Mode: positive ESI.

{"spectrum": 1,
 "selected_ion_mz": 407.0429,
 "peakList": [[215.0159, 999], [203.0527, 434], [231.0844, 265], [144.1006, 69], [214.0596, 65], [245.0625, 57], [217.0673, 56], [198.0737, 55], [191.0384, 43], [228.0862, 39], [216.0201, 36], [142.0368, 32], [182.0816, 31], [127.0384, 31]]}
Likely Citric acid, O=C(O)CC(O)(CC(=O)O)C(=O)O (C6H8O7, [2M+Na]+). This ion alone may not settle the call. Elutes at 0.4 min.
Fragment ions: 203.0527 = C6H12NaO6+; 215.0159 = C6H8NaO7+; 245.0625 = C8H14NaO7+

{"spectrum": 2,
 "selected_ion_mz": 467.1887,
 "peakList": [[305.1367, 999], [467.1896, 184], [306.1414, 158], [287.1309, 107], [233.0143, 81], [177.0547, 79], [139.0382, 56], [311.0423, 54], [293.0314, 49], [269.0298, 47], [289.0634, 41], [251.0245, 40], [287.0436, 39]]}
C21H32NaO10+; most likely C21H32O10 as [M+Na]+. No structure assigned. A better scan would help confirm this. Elutes at 3.0 min.
Fragment ions: 139.0382 = C7H7O3+; 177.0547 = C10H9O3+; 269.0298 = C11H9O8+; 467.1896 = C21H32NaO10+ (precursor)

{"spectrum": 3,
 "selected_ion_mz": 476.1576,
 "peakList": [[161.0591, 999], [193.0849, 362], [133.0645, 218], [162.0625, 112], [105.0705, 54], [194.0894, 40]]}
Tentative composition C20H30NO10S+. Elutes at 3.1 min.
Fragment ions: 105.0705 = C8H9+; 133.0645 = C9H9O+; 161.0591 = C10H9O2+; 193.0849 = C11H13O3+

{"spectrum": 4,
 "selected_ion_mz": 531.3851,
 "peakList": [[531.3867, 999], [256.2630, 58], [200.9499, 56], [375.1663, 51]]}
Tentative composition C27H56NaO8+. This ion alone may not settle the call. Elutes at 8.2 min.

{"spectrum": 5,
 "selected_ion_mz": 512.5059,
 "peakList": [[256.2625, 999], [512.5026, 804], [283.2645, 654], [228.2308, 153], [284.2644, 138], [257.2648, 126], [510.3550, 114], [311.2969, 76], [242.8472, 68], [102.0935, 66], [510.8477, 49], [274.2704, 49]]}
Tentative composition C32H66NO3+. A better scan would help confirm this. Elutes at 9.7 min.
Fragment ions: 228.2308 = C14H30NO+; 256.2625 = C16H34NO+; 512.5026 = C32H66NO3+ (precursor)

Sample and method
Source given for the study: food metagenome
MS platform: maXis
Sample: material: food and beverage; extract: ethanol; method: C18 RP-UHPLC, Bruker maXis Impact Q-TOF, positive mode LC-MS/MS
Project: Global Foodomics dataset 3500
Repository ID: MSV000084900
